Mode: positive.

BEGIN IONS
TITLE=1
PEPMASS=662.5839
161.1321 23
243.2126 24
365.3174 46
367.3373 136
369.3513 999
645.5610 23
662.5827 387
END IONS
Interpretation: A weak lead: CE 18:4, C45H72O2, [M+NH4]+. (p = 0.68). Eluted at 618 s.
Peak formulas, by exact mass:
- 367.3373 = C27H43+
- 369.3513 = C27H45+
- 662.5827 = precursor

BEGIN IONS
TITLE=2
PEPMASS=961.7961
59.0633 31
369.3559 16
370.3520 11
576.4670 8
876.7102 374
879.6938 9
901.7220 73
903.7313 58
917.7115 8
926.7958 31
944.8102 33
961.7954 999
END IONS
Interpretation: Tentative composition C61H105N2O6+. This ion alone may not settle the call. (p = 0.81). Eluted at 601 s.
Peak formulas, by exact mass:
- 876.7102 = C56H94NO6+ (C5H11N lost)
- 903.7313 = C58H97NO6+•
- 961.7954 = precursor

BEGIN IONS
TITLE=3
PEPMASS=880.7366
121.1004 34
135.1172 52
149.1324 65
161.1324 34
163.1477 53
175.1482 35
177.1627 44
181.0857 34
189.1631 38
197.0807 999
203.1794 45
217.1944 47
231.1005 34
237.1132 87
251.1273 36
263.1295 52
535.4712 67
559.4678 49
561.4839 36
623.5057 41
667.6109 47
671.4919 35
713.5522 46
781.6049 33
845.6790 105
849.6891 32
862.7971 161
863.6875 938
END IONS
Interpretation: Ion formula C56H98NO6+; adduct and structure open. A better scan would help confirm this. Eluted at 593 s.

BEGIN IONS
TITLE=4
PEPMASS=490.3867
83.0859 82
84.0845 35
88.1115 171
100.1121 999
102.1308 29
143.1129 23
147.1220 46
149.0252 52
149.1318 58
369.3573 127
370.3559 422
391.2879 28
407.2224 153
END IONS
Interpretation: Low-mass fragments fit 149.1318 C11H17+, 100.1121 C6H14N+, 88.1115 C5H14N+, 83.0859 C6H11+. Eluted at 645 s.

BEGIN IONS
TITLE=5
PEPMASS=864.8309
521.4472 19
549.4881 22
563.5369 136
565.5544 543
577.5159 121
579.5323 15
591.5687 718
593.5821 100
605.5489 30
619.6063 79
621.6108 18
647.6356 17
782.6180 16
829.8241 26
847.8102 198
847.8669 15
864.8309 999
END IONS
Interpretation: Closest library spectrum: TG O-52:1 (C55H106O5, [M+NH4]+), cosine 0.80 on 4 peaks; too weak to name it. Eluted at 670 s.

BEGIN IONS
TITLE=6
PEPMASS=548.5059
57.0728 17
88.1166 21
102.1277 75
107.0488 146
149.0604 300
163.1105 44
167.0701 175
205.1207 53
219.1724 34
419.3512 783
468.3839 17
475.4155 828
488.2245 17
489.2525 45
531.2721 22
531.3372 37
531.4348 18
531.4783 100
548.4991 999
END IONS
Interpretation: Candidate ion formulas, none certain: C35H66NO3+, score 0.38. Losses from the precursor: NH3 to 531.4783. Low-mass fragments fit 102.1277 C6H16N+. Eluted at 674 s.

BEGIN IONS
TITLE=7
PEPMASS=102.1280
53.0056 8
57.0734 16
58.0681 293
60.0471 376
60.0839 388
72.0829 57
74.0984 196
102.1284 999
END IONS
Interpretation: Tentative composition C6H16N+. Much of the strong signal is not assigned to this ion. Eluted at 668 s.

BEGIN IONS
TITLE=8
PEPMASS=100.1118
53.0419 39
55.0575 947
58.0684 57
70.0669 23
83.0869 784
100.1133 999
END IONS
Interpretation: Ion formula C6H14N+; adduct and structure open. A better scan would help confirm this. Eluted at 679 s.

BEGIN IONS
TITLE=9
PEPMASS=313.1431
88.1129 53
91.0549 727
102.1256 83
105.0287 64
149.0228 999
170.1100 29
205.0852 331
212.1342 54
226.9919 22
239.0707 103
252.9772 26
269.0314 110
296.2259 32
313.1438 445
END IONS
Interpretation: [M+H]+ of C19H20O4; probably Benzyl butyl phthalate, CCCCOC(=O)c1ccccc1C(=O)OCc1ccccc1 or a near isomer. Class: Benzene and substituted derivatives. (p = 0.80). Eluted at 669 s.
Peak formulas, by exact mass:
- 91.0549 = C7H7+
- 149.0228 = C8H5O3+ (C11H16O lost)
- 205.0852 = C12H13O3+ (C7H8O lost)
- 239.0707 = C15H11O3+ (C4H10O lost)
- 313.1438 = precursor
Chance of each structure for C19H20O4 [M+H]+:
- Benzyl butyl phthalate, CCCCOC(=O)c1ccccc1C(=O)OCc1ccccc1 (44%)
- not listed (56%)

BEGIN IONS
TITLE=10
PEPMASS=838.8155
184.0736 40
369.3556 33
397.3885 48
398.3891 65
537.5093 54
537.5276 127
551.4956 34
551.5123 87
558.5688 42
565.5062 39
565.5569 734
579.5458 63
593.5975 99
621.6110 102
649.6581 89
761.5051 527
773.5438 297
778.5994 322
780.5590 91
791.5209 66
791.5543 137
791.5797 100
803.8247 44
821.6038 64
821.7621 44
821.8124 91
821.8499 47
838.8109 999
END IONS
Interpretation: Tentative composition C53H108NO5+. Eluted at 670 s.

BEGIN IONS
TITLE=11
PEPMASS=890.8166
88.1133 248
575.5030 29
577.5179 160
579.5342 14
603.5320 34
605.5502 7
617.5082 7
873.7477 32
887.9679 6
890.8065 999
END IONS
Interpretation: Ion formula C56H108NO6+; adduct and structure open. Eluted at 607 s.

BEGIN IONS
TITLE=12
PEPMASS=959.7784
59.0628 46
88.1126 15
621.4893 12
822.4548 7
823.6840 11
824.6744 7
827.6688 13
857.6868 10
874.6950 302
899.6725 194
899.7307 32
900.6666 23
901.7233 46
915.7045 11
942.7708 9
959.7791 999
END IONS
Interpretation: Tentative composition C61H103N2O6+. This ion alone may not settle the call. (p = 0.77). Eluted at 591 s.
Peak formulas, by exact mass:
- 88.1126 = C5H14N+
- 874.6950 = C56H92NO6+ (C5H11N lost)
- 901.7233 = C59H97O6+ (C2H6N2 lost)
- 959.7791 = precursor

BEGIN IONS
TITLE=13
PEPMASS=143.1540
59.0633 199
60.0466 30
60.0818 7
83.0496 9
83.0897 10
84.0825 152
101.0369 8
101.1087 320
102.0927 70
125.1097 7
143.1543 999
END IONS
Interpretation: Tentative composition C8H19N2+. This ion alone may not settle the call. Eluted at 671 s.

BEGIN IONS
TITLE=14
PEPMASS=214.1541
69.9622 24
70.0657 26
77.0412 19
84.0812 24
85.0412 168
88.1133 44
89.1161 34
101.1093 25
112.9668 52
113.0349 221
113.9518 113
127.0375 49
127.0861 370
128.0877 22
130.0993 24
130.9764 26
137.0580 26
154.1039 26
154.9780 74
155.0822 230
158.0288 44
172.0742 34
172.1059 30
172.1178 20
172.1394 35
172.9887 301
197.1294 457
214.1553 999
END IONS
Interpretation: Ion C10H20N3O2+, likely [M+H]+ of C10H19N3O2; structure open. (p = 0.82). Eluted at 672 s.
Peak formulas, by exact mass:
- 70.0657 = C4H8N+ (C6H12N2O2 lost)
- 84.0812 = C5H10N+ (C5H10N2O2 lost)
- 113.0349 = C4H5N2O2+ (C6H15N lost)
- 127.0861 = C6H11N2O+ (C4H9NO lost)
- 155.0822 = C7H11N2O2+ (C3H9N lost)
- 197.1294 = C10H17N2O2+ (NH3 lost)
- 214.1553 = precursor

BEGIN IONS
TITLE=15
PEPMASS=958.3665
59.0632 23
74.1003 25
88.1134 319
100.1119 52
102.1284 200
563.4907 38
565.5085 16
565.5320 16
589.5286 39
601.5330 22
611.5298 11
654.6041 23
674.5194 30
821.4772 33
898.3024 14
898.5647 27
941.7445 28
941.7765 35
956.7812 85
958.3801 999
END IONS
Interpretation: Low-mass fragments fit 102.1284 C6H16N+, 100.1119 C6H14N+. Eluted at 627 s.

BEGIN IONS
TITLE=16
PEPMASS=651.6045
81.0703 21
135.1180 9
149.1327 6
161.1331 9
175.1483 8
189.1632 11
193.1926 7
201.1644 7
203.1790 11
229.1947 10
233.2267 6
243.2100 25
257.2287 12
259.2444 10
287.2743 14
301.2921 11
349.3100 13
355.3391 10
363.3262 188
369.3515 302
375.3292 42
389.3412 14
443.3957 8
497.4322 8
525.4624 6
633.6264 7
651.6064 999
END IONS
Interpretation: A weak lead: CE 18:1, C45H78O2, [M+H]+. (p = 0.60). Eluted at 651 s.
Peak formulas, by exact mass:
- 81.0703 = C6H9+
- 243.2100 = C18H27+
- 287.2743 = C21H35+
- 349.3100 = C23H41O2+
- 363.3262 = C24H43O2+
- 369.3515 = C27H45+
- 389.3412 = C26H45O2+
- 651.6064 = precursor

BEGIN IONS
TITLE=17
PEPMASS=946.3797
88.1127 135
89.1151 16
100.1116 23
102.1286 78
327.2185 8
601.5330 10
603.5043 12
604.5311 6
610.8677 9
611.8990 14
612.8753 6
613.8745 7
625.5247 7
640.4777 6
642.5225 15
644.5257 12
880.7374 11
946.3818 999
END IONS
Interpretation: Low-mass fragments fit 102.1286 C6H16N+, 100.1116 C6H14N+, 88.1127 C5H14N+. Eluted at 626 s.

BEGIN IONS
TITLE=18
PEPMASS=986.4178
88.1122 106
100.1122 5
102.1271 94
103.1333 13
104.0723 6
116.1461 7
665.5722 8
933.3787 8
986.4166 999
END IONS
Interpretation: Low-mass fragments fit 102.1271 C6H16N+, 88.1122 C5H14N+. Eluted at 627 s.

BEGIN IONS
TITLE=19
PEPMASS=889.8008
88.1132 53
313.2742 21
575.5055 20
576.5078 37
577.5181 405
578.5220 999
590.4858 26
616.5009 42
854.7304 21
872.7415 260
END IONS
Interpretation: Tentative composition C56H106NO6+. What was isolated is the M+1 isotope of that ion. Eluted at 596 s.

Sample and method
Organism: Homo sapiens
Treatment: rest
Material: plasma
Method: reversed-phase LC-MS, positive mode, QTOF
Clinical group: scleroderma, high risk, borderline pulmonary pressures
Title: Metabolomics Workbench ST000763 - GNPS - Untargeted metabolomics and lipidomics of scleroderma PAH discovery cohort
